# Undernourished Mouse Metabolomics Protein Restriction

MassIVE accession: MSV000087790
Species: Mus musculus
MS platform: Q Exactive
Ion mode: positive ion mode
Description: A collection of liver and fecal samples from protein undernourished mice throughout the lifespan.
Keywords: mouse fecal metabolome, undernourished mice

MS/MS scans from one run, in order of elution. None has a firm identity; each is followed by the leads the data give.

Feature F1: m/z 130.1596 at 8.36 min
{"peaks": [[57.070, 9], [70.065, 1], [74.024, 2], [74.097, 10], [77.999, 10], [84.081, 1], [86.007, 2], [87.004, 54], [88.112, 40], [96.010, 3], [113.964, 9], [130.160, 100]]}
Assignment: Composition C8H20N+; not identified further. Possibly formed in the source.

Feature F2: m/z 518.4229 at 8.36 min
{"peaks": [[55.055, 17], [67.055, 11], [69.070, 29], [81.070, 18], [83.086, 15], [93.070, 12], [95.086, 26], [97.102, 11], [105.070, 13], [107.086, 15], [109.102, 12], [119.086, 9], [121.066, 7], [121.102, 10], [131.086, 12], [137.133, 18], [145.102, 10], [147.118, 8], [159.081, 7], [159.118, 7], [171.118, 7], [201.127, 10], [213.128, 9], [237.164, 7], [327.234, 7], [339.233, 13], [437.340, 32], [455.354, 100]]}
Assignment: Ion formula probably C32H56NO4+. Confidence 0.69.
Peak assignments: 55.055 C4H7+ | 67.055 C5H7+ | 69.070 C5H9+ | 81.070 C6H9+ | 83.086 C6H11+ | 93.070 C7H9+ | 95.086 C7H11+ | 97.102 C7H13+ | 105.070 C8H9+ | 107.086 C8H11+ | 109.102 C8H13+ | 119.086 C9H11+ | 121.066 C8H9O+ | 121.102 C9H13+ | 131.086 C10H11+ | 137.133 C10H17+ | 145.102 C11H13+ | 147.118 C11H15+ | 159.081 C11H11O+ | 159.118 C12H15+ | 171.118 C13H15+ | 201.127 C14H17O+ | 213.128 C15H17O+ | 237.164 C18H21+ | 437.340 C30H45O2+ (loss of C2H11NO2) | 455.354 C30H47O3+ (loss of C2H9NO)

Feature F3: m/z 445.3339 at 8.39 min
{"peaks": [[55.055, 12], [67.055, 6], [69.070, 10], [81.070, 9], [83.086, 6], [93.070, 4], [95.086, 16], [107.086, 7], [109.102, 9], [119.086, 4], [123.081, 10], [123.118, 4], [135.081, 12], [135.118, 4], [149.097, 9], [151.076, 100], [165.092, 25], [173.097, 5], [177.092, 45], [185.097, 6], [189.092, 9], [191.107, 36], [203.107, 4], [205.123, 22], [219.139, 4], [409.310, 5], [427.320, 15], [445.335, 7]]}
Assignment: Ion formula probably C28H45O4+. A better scan would help confirm this. Confidence 0.83.
Peak assignments: 55.055 C4H7+ | 67.055 C5H7+ | 69.070 C5H9+ | 81.070 C6H9+ | 83.086 C6H11+ | 93.070 C7H9+ | 95.086 C7H11+ | 107.086 C8H11+ | 109.102 C8H13+ | 119.086 C9H11+ | 123.081 C8H11O+ | 123.118 C9H15+ | 135.081 C9H11O+ | 135.118 C10H15+ | 149.097 C10H13O+ | 151.076 C9H11O2+ | 165.092 C10H13O2+ | 173.097 C12H13O+ | 177.092 C11H13O2+ | 185.097 C13H13O+ | 189.092 C12H13O2+ | 191.107 C12H15O2+ | 203.107 C13H15O2+ | 205.123 C13H17O2+ | 409.310 C28H41O2+ (loss of 2 H2O) | 427.320 C28H43O3+ (loss of H2O) | 445.335 C28H45O4+ precursor

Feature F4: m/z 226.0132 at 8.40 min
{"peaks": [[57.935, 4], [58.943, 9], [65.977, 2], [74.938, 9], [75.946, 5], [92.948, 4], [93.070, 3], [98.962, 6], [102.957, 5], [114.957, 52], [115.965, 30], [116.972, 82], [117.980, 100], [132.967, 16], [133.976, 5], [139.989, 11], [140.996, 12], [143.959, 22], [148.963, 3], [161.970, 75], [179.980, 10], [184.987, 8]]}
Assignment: Likely inorganic or metal-containing ion. Confidence 0.80.

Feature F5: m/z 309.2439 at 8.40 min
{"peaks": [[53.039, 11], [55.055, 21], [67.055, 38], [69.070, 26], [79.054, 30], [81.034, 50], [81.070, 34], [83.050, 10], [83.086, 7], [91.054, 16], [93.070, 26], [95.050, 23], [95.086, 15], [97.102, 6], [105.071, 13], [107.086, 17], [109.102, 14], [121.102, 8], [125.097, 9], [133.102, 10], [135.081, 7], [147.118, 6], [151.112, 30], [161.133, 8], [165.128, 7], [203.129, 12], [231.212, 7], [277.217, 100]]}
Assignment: A weak lead: FA 18:3;O methyl ester, C19H32O3, [M+H]+. Confidence 0.63.
Peak assignments: 53.039 C4H5+ | 55.055 C4H7+ | 67.055 C5H7+ | 69.070 C5H9+ | 79.054 C6H7+ | 81.034 C5H5O+ | 81.070 C6H9+ | 83.050 C5H7O+ | 83.086 C6H11+ | 91.054 C7H7+ | 93.070 C7H9+ | 95.050 C6H7O+ | 95.086 C7H11+ | 97.102 C7H13+ | 105.071 C8H9+ | 107.086 C8H11+ | 109.102 C8H13+ | 121.102 C9H13+ (loss of C10H20O3) | 125.097 C8H13O+ (loss of C11H20O2) | 133.102 C10H13+ (loss of C9H20O3) | 135.081 C9H11O+ (loss of C10H22O2) | 147.118 C11H15+ (loss of C8H18O3) | 151.112 C10H15O+ (loss of C9H18O2) | 161.133 C12H17+ (loss of C7H16O3) | 165.128 C11H17O+ (loss of C8H16O2) | 231.212 C17H27+ (loss of C2H6O3) | 277.217 C18H29O2+ (loss of CH4O)

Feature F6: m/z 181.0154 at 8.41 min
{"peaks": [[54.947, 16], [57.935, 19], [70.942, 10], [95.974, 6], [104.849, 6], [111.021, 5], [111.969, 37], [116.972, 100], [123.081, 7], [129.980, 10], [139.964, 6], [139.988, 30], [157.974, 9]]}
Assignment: Likely inorganic or metal-containing ion. Confidence 0.80.

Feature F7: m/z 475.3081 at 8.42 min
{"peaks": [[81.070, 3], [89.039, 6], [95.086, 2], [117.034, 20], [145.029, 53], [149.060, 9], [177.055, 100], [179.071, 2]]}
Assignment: [M+H]+ of C28H42O6; a weak lead is COc1cc(C=CC(=O)OCCCCCCCCC=CCCCCCCCC(=O)O)ccc1O or something close to it. Likely class: Cinnamic acids and derivatives. Confidence 0.51.
Peak assignments: 89.039 C7H5+ | 117.034 C8H5O+ | 145.029 C9H5O2+ | 149.060 C9H9O2+ | 177.055 C10H9O3+
Ranked candidates for C28H42O6 [M+H]+: COc1cc(C=CC(=O)OCCCCCCCCC=CCCCCCCCC(=O)O)ccc1O, p=24% | COC(=O)C=CCCCCCCCCCCCCCCOC(=O)C=Cc1ccc(O)c(OC)c1, p=12% | CCCCCCC(CC=CCCCCCCCC(=O)O)OC(=O)C=Cc1ccc(O)c(OC)c1, p=7% | something else, p=57%

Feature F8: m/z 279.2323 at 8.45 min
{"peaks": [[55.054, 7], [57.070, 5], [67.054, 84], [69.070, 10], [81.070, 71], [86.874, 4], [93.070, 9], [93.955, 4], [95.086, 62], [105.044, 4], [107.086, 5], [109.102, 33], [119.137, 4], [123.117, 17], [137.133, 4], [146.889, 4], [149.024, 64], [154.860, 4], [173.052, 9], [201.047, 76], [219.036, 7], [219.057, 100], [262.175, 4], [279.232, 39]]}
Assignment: Composition C18H31O2+; not identified further. Confidence 0.99.
Peak assignments: 55.054 C4H7+ | 57.070 C4H9+ | 67.054 C5H7+ | 69.070 C5H9+ | 81.070 C6H9+ (loss of C12H22O2) | 93.070 C7H9+ (loss of C11H22O2) | 95.086 C7H11+ (loss of C11H20O2) | 107.086 C8H11+ (loss of C10H20O2) | 109.102 C8H13+ (loss of C10H18O2) | 123.117 C9H15+ (loss of C9H16O2) | 137.133 C10H17+ (loss of C8H14O2) | 279.232 C18H31O2+ precursor

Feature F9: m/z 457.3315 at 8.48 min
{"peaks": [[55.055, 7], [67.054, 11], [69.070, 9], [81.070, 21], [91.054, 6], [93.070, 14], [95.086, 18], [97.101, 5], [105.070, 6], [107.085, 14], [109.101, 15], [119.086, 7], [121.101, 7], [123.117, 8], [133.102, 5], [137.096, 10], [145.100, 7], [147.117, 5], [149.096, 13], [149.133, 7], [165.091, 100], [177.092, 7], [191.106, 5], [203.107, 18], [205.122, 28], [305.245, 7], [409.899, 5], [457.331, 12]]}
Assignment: [M+H]+ of C29H44O4; a weak lead is CC(=CCCC(C)=CCCC1(C)CCc2c(C)c(O)c(C)c(C)c2O1)CCC=C(CO)CO or something close to it. Confidence 0.50.
Peak assignments: 55.055 C4H7+ | 67.054 C5H7+ | 69.070 C5H9+ | 81.070 C6H9+ | 91.054 C7H7+ | 93.070 C7H9+ | 95.086 C7H11+ | 97.101 C7H13+ | 105.070 C8H9+ | 107.085 C8H11+ | 109.101 C8H13+ | 119.086 C9H11+ | 121.101 C9H13+ | 123.117 C9H15+ | 133.102 C10H13+ | 137.096 C9H13O+ | 145.100 C11H13+ | 147.117 C11H15+ | 149.096 C10H13O+ | 149.133 C11H17+ | 165.091 C10H13O2+ | 177.092 C11H13O2+ | 191.106 C12H15O2+ | 203.107 C13H15O2+ | 205.122 C13H17O2+ | 305.245 C20H33O2+ (loss of C9H12O2) | 457.331 C29H45O4+ precursor
Ranked candidates for C29H44O4 [M+H]+: CC(=CCCC(C)=CCCC1(C)CCc2c(C)c(O)c(C)c(C)c2O1)CCC=C(CO)CO, p=15% | CC(=CCCC1(C)CCc2c(C)c(O)c(C)c(C)c2O1)CCC=C(C)CCCC(C)C(=O)O (in silico), p=5% | something else, p=80%

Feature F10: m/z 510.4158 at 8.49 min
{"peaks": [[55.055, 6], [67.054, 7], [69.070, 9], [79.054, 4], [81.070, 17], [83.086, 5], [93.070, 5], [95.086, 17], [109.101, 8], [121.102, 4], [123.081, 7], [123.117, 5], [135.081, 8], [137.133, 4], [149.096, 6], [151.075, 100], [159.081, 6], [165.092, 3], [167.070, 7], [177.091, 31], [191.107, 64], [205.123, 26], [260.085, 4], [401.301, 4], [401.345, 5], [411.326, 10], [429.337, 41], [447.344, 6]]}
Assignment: Ion formula probably C30H56NO5+. Confidence 0.74.
Peak assignments: 55.055 C4H7+ | 67.054 C5H7+ | 69.070 C5H9+ | 81.070 C6H9+ | 83.086 C6H11+ | 93.070 C7H9+ | 95.086 C7H11+ | 109.101 C8H13+ | 123.081 C8H11O+ | 123.117 C9H15+ | 135.081 C9H11O+ | 137.133 C10H17+ | 149.096 C10H13O+ | 151.075 C9H11O2+ | 159.081 C11H11O+ | 167.070 C9H11O3+ | 177.091 C11H13O2+ | 191.107 C12H15O2+ | 205.123 C13H17O2+ | 411.326 C28H43O2+ (loss of C2H13NO3) | 429.337 C28H45O3+ (loss of C2H11NO2) | 447.344 C28H47O4+ (loss of C2H9NO)

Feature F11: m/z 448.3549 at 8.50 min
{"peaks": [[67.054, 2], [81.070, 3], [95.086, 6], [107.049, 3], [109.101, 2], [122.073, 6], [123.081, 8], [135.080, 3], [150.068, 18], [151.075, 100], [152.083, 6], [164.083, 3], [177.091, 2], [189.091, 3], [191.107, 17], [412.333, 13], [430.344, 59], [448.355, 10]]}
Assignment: Ion formula probably C28H47O4+. The selected precursor is its M+1 isotope peak. Confidence 0.66.

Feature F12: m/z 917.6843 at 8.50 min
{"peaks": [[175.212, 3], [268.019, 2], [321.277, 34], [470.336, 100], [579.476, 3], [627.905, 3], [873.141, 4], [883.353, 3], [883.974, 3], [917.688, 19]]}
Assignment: Ion formula probably C58H93O8+. Another ion of the same compound would help confirm this. Confidence 0.62.
Peak assignments: 321.277 C21H37O2+ | 917.688 C58H93O8+ precursor

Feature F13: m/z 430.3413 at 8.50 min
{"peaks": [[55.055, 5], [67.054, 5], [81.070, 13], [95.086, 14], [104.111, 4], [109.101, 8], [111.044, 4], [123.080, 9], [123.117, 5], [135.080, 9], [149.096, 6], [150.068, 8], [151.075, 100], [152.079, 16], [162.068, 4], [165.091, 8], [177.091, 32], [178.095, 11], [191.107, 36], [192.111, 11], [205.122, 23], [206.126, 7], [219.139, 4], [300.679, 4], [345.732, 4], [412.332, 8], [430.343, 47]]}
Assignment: Composition C28H45O3+; not identified further. The selected precursor is its M+1 isotope peak. Confidence 0.95.

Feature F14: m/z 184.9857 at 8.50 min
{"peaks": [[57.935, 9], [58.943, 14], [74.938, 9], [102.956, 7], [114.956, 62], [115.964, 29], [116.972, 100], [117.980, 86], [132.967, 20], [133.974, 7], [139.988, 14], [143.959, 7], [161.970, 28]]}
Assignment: Likely inorganic or metal-containing ion. Confidence 0.80.

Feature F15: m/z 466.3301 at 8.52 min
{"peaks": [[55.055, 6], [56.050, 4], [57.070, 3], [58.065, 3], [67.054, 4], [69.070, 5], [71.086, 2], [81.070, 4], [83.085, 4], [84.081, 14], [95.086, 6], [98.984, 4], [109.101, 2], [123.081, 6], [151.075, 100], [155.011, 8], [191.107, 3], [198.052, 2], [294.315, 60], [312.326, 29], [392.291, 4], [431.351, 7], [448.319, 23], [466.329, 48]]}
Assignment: A weak lead: LPE O-18:1, C23H48NO6P, [M+H]+. Confidence 0.69.
Peak assignments: 55.055 C4H7+ | 69.070 C5H9+ | 84.081 C5H10N+ | 95.086 C7H11+ | 98.984 H4O4P+ | 123.081 C8H11O+ | 151.075 C9H11O2+ | 155.011 C3H8O5P+ | 294.315 C20H40N+ (loss of C3H9O6P) | 312.326 C20H42NO+ (loss of C3H7O5P) | 392.291 C20H43NO4P+ (loss of C3H6O2) | 448.319 C23H47NO5P+ (loss of H2O) | 466.329 C23H49NO6P+ precursor

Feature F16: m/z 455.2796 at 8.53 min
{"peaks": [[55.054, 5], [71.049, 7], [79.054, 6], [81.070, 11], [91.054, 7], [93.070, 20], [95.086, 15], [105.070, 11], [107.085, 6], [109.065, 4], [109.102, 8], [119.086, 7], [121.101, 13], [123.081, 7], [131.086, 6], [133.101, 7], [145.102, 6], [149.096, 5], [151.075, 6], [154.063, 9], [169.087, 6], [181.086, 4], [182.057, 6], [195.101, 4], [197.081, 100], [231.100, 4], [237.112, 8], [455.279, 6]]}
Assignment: Formula candidates: C28H39O5+ (score 0.58, explains 100%). If C28H39O5+: fragments: 237.112 C13H17O4+, 231.100 C14H15O3+, 197.081 C10H13O4+, 195.101 C11H15O3+, 181.086 C10H13O3+, 169.087 C9H13O3+, 151.075 C9H11O2+, 149.096 C10H13O+, 145.102 C11H13+, 133.101 C10H13+, 131.086 C10H11+, 123.081 C8H11O+, 121.101 C9H13+, 119.086 C9H11+, 109.102 C8H13+, 109.065 C7H9O+, 107.085 C8H11+, 105.070 C8H9+, 95.086 C7H11+, 93.070 C7H9+, 91.054 C7H7+, 81.070 C6H9+, 79.054 C6H7+, 71.049 C4H7O+, 55.054 C4H7+.

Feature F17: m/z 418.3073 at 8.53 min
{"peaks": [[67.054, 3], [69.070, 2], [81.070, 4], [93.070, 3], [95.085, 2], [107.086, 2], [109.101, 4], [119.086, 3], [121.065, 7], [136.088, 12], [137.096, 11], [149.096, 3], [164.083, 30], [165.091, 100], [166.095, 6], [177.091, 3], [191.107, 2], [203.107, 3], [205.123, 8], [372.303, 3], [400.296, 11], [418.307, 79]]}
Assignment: Ion formula probably C26H41O4+. The selected precursor is its M+1 isotope peak. Confidence 0.65.

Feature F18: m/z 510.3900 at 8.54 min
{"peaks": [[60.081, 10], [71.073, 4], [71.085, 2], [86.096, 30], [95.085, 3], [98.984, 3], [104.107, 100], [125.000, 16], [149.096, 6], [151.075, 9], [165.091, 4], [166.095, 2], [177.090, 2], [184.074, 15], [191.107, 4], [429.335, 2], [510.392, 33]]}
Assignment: Ion C26H57NO6P+, likely [M+H]+ of C26H56NO6P; structure open. Confidence 0.89.
Peak assignments: 60.081 C3H10N+ | 86.096 C5H12N+ | 104.107 C5H14NO+ | 125.000 C2H6O4P+ | 149.096 C10H13O+ | 151.075 C9H11O2+ | 184.074 C5H15NO4P+ | 510.392 C26H57NO6P+ precursor

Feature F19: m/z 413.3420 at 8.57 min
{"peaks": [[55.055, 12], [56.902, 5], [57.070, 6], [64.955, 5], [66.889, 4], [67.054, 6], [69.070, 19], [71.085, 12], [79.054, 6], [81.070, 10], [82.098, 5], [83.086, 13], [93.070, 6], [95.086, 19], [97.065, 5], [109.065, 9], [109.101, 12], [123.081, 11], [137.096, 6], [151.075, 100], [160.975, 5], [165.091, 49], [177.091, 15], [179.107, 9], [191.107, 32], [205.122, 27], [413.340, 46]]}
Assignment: [M+H]+ of C28H44O2; a weak lead is CC(C)=CCCC(C)CCCC(C)=CCCC1(C)CCc2cc(O)c(C)c(C)c2O1 or something close to it. Confidence 0.52.
Peak assignments: 55.055 C4H7+ | 57.070 C4H9+ | 67.054 C5H7+ | 69.070 C5H9+ | 71.085 C5H11+ | 79.054 C6H7+ | 81.070 C6H9+ | 83.086 C6H11+ | 93.070 C7H9+ | 95.086 C7H11+ | 97.065 C6H9O+ | 109.065 C7H9O+ | 109.101 C8H13+ | 123.081 C8H11O+ | 137.096 C9H13O+ | 151.075 C9H11O2+ | 165.091 C10H13O2+ | 177.091 C11H13O2+ | 179.107 C11H15O2+ | 191.107 C12H15O2+ | 205.122 C13H17O2+ | 413.340 C28H45O2+ precursor
Ranked candidates for C28H44O2 [M+H]+: CC(C)=CCCC(C)CCCC(C)=CCCC1(C)CCc2cc(O)c(C)c(C)c2O1, p=37% | CC(=CCCC1(C)CCc2c(C)c(O)cc(C)c2O1)CCC=C(C)CCCC(C)C, p=20% | C=CC(C(C)CCC=C(C)CCCC(C)C)C1(C)CCc2c(C)c(O)cc(C)c2O1, p=3% | something else, p=40%
